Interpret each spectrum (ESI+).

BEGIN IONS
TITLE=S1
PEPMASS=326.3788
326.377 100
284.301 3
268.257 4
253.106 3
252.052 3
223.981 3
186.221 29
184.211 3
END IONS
[M]+ of C22H48N; a weak lead is Didecyl-dimethylammonium, CCCCCCCCCC[N+](C)(C)CCCCCCCCCC or something close to it. Estimated probability 0.62. Eluted at 10.7 min.
Peak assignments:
m/z 326.377 C22H48N+ (precursor)
m/z 186.221 C12H28N+
Chance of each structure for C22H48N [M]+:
Didecyl-dimethylammonium, CCCCCCCCCC[N+](C)(C)CCCCCCCCCC 0.62
other 0.38

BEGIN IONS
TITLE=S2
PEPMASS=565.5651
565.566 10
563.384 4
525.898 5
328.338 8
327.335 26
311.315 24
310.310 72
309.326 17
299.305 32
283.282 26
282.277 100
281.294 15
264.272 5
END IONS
[M+H]+ of C36H72N2O2; probably N-[2-(hexadecanoylamino)ethyl]octadecanamide, CCCCCCCCCCCCCCCCCC(=O)NCCNC(=O)CCCCCCCCCCCCCCC or a near isomer. Estimated probability 0.72. Eluted at 10.7 min.
Peak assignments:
m/z 565.566 C36H73N2O2+ (precursor)
m/z 327.335 C20H43N2O+
m/z 310.310 C20H40NO+
m/z 309.326 C20H41N2+
m/z 299.305 C18H39N2O+
m/z 282.277 C18H36NO+
m/z 281.294 C18H37N2+
Chance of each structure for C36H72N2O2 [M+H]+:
N-[2-(hexadecanoylamino)ethyl]octadecanamide, CCCCCCCCCCCCCCCCCC(=O)NCCNC(=O)CCCCCCCCCCCCCCC 0.72
other 0.28

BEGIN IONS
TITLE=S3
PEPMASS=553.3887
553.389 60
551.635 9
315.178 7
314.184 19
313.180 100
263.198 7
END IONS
Likely formula C30H58O5S ([M+Na]+, ion C30H58NaO5S+). Estimated probability 0.71. Eluted at 10.7 min.
Peak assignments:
m/z 553.389 C30H58NaO5S+ (precursor)
m/z 313.180 C15H30NaO3S+
m/z 263.198 C15H28NaO2+
Chance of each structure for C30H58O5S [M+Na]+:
Didodecyl 3,3'-sulphinylbispropionate, CCCCCCCCCCCCOC(=O)CC[S+]([O-])CCC(=O)OCCCCCCCCCCCC 0.37
other 0.63

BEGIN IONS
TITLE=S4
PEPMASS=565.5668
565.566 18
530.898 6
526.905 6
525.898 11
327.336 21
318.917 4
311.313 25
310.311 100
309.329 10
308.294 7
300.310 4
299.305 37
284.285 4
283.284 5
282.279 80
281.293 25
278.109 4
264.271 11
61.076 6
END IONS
[M+H]+ of C36H72N2O2; probably N-[2-(hexadecanoylamino)ethyl]octadecanamide, CCCCCCCCCCCCCCCCCC(=O)NCCNC(=O)CCCCCCCCCCCCCCC or a near isomer. Estimated probability 0.72. Eluted at 10.7 min.
Peak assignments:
m/z 565.566 C36H73N2O2+ (precursor)
m/z 327.336 C20H43N2O+
m/z 310.311 C20H40NO+
m/z 308.294 C20H38NO+
m/z 299.305 C18H39N2O+
m/z 282.279 C18H36NO+
m/z 281.293 C18H37N2+
m/z 61.076 C2H9N2+
Chance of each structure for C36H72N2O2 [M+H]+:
N-[2-(hexadecanoylamino)ethyl]octadecanamide, CCCCCCCCCCCCCCCCCC(=O)NCCNC(=O)CCCCCCCCCCCCCCC 0.72
other 0.28

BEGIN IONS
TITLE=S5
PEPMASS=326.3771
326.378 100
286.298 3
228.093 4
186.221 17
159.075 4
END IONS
[M]+ of C22H48N; a weak lead is Didecyl-dimethylammonium, CCCCCCCCCC[N+](C)(C)CCCCCCCCCC or something close to it. Likely class: Organonitrogen compounds. Estimated probability 0.68. Eluted at 10.7 min.
Peak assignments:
m/z 326.378 C22H48N+ (precursor)
m/z 186.221 C12H28N+
Chance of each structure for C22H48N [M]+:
Didecyl-dimethylammonium, CCCCCCCCCC[N+](C)(C)CCCCCCCCCC 0.68
other 0.32

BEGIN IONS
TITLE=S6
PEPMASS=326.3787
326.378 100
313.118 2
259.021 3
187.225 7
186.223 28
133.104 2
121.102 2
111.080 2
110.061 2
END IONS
Composition C22H48N+; not identified further. This scan alone may not settle the call. Eluted at 10.8 min.

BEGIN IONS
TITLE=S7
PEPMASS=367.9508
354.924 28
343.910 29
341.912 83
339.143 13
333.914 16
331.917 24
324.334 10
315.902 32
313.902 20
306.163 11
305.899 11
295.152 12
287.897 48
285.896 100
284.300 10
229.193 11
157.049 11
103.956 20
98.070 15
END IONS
Reads as inorganic or metal-containing ion. Estimated probability 0.80. Eluted at 10.9 min.

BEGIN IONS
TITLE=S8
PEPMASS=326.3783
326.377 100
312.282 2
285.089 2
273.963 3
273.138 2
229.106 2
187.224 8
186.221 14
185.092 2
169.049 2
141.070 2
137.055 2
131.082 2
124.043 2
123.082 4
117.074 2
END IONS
[M]+ of C22H48N; a weak lead is Didecyl-dimethylammonium, CCCCCCCCCC[N+](C)(C)CCCCCCCCCC or something close to it. Eluted at 10.9 min.

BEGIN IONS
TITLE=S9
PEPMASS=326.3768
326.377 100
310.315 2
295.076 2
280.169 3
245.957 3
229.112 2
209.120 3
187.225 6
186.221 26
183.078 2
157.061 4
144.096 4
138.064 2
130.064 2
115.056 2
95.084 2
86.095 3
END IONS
[M]+ of C22H48N; a weak lead is Didecyl-dimethylammonium, CCCCCCCCCC[N+](C)(C)CCCCCCCCCC or something close to it. Estimated probability 0.58. Eluted at 11.0 min.
Peak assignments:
m/z 326.377 C22H48N+ (precursor)
m/z 186.221 C12H28N+
Chance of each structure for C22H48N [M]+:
Didecyl-dimethylammonium, CCCCCCCCCC[N+](C)(C)CCCCCCCCCC 0.34
other 0.66

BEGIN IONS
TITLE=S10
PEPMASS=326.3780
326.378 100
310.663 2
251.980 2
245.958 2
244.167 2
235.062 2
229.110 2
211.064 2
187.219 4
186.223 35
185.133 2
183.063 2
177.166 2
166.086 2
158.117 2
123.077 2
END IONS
Ion formula probably C22H48N+. Eluted at 11.0 min.

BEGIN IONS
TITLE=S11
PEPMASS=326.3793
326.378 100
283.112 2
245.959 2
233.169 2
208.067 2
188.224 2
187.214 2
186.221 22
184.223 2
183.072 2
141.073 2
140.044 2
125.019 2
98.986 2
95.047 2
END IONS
[M]+ of C22H48N; a weak lead is Didecyl-dimethylammonium, CCCCCCCCCC[N+](C)(C)CCCCCCCCCC or something close to it. Likely class: Organonitrogen compounds. This scan alone may not settle the call. Estimated probability 0.54. Eluted at 11.0 min.
Peak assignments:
m/z 326.378 C22H48N+ (precursor)
m/z 186.221 C12H28N+
Chance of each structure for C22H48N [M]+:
Didecyl-dimethylammonium, CCCCCCCCCC[N+](C)(C)CCCCCCCCCC 0.30
decyl-dimethyl-(8-methylnonyl)azanium, CCCCCCCCCC[N+](C)(C)CCCCCCCC(C)C 0.04
other 0.66

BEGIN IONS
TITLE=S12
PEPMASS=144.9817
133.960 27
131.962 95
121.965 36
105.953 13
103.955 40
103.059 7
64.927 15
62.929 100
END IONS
Reads as inorganic or metal-containing ion. Estimated probability 0.80. Eluted at 11.1 min.

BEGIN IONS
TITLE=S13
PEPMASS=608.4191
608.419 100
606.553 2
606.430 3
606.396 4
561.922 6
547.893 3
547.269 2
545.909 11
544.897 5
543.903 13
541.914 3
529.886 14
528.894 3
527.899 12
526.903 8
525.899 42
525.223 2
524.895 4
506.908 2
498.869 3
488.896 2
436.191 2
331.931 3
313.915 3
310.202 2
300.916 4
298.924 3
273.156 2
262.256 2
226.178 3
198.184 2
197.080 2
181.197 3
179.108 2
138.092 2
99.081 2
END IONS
Ion formula probably C36H60NNaO3P+. Another ion of the same compound would help confirm this. Eluted at 11.3 min.

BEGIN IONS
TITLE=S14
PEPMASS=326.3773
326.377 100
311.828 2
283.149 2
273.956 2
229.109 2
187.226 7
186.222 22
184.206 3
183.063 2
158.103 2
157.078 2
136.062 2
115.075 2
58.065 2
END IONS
[M]+ of C22H48N; a weak lead is Didecyl-dimethylammonium, CCCCCCCCCC[N+](C)(C)CCCCCCCCCC or something close to it. Likely class: Organonitrogen compounds. This scan alone may not settle the call. Estimated probability 0.53. Eluted at 11.3 min.
Peak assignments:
m/z 326.377 C22H48N+ (precursor)
m/z 186.222 C12H28N+
m/z 184.206 C12H26N+
m/z 58.065 C3H8N+
Chance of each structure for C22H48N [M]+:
Didecyl-dimethylammonium, CCCCCCCCCC[N+](C)(C)CCCCCCCCCC 0.53
decyl-dimethyl-(8-methylnonyl)azanium, CCCCCCCCCC[N+](C)(C)CCCCCCCC(C)C 0.03
other 0.44

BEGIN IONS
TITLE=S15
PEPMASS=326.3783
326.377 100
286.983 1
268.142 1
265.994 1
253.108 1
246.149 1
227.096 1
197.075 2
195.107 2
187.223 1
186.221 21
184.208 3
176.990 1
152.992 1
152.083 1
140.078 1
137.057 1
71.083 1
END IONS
[M]+ of C22H48N; probably Didecyl-dimethylammonium, CCCCCCCCCC[N+](C)(C)CCCCCCCCCC or a near isomer. Likely class: Organonitrogen compounds. Estimated probability 0.82. Eluted at 11.3 min.
Peak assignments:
m/z 326.377 C22H48N+ (precursor)
m/z 186.221 C12H28N+
Chance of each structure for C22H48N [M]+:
Didecyl-dimethylammonium, CCCCCCCCCC[N+](C)(C)CCCCCCCCCC 0.45
decyl-dimethyl-(8-methylnonyl)azanium, CCCCCCCCCC[N+](C)(C)CCCCCCCC(C)C 0.04
other 0.51

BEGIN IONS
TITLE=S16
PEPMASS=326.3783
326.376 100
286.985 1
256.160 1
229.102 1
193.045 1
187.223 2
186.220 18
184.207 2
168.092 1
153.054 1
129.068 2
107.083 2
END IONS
[M]+ of C22H48N; a weak lead is Didecyl-dimethylammonium, CCCCCCCCCC[N+](C)(C)CCCCCCCCCC or something close to it. Eluted at 11.4 min.

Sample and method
Acquired on: impact
Study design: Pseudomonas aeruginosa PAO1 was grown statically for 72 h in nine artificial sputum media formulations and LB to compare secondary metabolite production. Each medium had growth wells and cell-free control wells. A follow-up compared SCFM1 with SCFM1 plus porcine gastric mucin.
This injection: medium: Winstanley artificial sputum medium; time: 72 h; setting: static 24-well plate, 37 C; run type: medium control
Study: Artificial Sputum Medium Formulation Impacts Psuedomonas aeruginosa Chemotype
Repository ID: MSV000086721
